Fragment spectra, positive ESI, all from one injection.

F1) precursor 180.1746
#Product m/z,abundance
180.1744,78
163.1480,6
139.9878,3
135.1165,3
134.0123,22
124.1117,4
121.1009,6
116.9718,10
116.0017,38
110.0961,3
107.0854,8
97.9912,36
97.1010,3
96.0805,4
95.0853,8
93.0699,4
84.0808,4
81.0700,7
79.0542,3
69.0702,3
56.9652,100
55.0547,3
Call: The ion is C12H22N+. Possibly formed in the source. Much of the strong signal is not assigned to this ion. Elutes at 258 s.

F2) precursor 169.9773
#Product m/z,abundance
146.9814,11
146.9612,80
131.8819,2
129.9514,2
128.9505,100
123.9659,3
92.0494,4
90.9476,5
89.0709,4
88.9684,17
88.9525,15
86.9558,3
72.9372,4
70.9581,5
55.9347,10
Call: Likely inorganic or metal-containing ion. Elutes at 257 s.

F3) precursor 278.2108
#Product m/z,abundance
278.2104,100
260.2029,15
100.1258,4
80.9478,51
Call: Ion formula probably C17H28NO2+. This scan alone may not settle the call. Elutes at 259 s.

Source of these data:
Instrument: Q Exactive
Run type: blank
Method: C18 positive mode Q Exactive
Dataset: ONR Primary - Human-Plasma
